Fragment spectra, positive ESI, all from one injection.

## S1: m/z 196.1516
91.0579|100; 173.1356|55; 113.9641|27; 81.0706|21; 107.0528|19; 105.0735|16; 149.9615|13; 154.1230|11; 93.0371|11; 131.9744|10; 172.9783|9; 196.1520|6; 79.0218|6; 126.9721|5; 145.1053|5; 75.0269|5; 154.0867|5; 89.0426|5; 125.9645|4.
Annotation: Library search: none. No formula scored well. Observed at 603 s.

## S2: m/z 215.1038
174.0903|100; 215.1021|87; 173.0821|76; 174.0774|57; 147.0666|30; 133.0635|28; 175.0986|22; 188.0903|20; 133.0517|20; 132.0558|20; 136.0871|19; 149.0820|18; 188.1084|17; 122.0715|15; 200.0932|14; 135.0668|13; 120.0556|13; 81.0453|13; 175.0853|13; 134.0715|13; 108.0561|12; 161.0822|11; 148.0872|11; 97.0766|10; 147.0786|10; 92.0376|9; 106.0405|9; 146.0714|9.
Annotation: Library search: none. Tentative formulas, best first: C10H11N6+ (score 0.72, explains 91%). If C10H11N6+: assigned ions: 174.0774 C8H8N5+, 173.0821 C9H9N4+. Observed at 716 s.

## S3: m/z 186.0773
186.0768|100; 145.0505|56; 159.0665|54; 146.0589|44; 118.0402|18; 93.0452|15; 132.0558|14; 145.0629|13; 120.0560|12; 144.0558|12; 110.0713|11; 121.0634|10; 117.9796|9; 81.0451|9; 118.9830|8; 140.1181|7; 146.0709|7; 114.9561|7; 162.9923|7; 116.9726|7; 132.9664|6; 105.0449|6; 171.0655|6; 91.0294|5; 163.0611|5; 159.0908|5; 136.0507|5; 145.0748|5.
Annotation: Ion formula probably C9H8N5+. The call may need more than this one scan. Confidence 0.81. Observed at 708 s.

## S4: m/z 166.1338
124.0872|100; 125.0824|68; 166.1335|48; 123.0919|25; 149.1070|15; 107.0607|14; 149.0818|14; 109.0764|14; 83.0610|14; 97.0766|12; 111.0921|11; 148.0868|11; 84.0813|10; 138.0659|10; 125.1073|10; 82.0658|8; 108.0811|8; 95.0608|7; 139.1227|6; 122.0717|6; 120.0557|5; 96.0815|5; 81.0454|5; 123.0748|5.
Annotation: Ion C9H16N3+, likely [M+H]+ of C9H15N3; structure open. Confidence 0.77. Observed at 665 s.

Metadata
Mass spectrometer: Q Exactive
Run type: blank
Dataset: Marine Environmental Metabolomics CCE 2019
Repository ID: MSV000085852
